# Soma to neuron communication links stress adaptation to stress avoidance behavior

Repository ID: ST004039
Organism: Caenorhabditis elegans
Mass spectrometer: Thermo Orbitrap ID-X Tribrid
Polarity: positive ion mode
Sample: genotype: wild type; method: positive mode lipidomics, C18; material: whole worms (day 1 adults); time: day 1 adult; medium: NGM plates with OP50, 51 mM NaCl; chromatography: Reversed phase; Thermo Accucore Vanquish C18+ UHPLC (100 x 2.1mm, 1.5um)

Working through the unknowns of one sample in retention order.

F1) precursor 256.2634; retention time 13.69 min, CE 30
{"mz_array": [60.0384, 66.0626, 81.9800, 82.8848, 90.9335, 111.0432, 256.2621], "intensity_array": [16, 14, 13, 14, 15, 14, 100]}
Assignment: Ion formula probably C16H34NO+. The spectrum may be mixed.

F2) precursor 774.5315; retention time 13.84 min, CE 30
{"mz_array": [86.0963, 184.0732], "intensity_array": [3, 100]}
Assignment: Ion formula probably C43H76NNaO7P+. What was isolated is the M+2 isotope of that ion. The spectrum may be mixed.

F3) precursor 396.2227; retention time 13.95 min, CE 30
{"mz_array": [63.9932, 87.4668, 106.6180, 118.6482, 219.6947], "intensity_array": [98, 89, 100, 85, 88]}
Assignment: Ion formula probably C17H34NO9+. Another ion of the same compound would help confirm this. Much of the strong signal is not assigned to this ion.

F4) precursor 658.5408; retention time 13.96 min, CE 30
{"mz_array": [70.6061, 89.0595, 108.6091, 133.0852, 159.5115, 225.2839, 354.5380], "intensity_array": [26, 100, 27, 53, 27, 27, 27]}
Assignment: C41H72NO5+; most likely C41H68O5 as [M+NH4]+. No structure assigned. Likely class: Glycerolipids. A better scan would help confirm this. The spectrum may be mixed.

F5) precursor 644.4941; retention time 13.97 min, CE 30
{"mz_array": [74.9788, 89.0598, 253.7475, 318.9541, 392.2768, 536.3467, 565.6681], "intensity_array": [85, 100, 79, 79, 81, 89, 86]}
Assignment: Ion formula probably C32H70NO11+. A better scan would help confirm this. Much of the strong signal is not assigned to this ion.

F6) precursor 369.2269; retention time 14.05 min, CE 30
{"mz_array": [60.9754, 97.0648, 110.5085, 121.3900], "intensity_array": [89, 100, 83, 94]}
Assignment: Ion formula probably C20H33O6+. Another ion of the same compound would help confirm this. Much of the strong signal is not assigned to this ion.

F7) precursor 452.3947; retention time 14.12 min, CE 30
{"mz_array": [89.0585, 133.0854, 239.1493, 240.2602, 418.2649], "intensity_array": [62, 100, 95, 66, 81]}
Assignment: Ion formula probably C24H54NO6+. The spectrum may be mixed.

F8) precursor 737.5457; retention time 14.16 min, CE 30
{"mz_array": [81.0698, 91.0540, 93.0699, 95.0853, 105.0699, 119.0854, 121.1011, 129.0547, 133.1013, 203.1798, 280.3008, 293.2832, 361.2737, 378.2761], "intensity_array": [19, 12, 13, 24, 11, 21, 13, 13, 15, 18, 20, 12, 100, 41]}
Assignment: Small ions: 133.1013 C10H13+, 129.0547 C6H9O3+, 121.1011 C9H13+, 119.0854 C9H11+, 105.0699 C8H9+, 95.0853 C7H11+, 93.0699 C7H9+, 91.0540 C7H7+, 81.0698 C6H9+.

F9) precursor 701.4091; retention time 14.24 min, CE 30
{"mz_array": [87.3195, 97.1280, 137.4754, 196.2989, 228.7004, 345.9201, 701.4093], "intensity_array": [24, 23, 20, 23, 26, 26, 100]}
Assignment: Ion formula probably C42H63KO4P+. Another ion of the same compound would help confirm this. Much of the strong signal is not assigned to this ion.

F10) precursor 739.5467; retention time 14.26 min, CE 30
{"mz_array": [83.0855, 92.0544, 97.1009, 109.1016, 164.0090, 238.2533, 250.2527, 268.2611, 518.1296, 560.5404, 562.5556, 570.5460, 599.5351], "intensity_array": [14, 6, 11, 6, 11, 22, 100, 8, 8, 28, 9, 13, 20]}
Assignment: Composition C42H77NO7P+; not identified further. Likely class: Glycerophospholipids. What was isolated is the M+1 isotope of that ion.

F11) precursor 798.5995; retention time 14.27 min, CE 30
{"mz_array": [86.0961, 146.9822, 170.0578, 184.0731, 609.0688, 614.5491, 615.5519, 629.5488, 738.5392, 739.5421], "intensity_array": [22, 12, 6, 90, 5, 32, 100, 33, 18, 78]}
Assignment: Ion formula probably C45H85NO8P+.

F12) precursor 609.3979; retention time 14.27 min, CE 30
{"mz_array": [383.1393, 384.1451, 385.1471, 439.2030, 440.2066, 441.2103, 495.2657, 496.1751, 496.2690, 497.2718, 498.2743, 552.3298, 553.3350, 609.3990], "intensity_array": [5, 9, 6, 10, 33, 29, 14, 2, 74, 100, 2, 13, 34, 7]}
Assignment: Ion formula probably C38H56O4P+. What was isolated is the M+2 isotope of that ion.

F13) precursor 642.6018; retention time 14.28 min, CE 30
{"mz_array": [83.0491, 85.0654, 113.0595, 114.0638, 136.0734, 173.0818, 361.7289, 367.2470, 487.3456], "intensity_array": [28, 14, 100, 17, 12, 35, 13, 13, 13], "ion": ["C5H7O+", "C5H9O+", "C6H9O2+", "", "", "", "", "", ""]}
Assignment: Ion formula probably C39H80NO5+. A better scan would help confirm this.

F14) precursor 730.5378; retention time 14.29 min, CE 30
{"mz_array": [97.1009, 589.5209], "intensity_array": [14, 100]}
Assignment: Composition C40H77NO8P+; not identified further. A better scan would help confirm this.

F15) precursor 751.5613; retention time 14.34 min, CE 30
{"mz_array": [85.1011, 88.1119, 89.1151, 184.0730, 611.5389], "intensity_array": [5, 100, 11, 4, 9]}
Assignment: Small ions: 88.1119 C5H14N+.
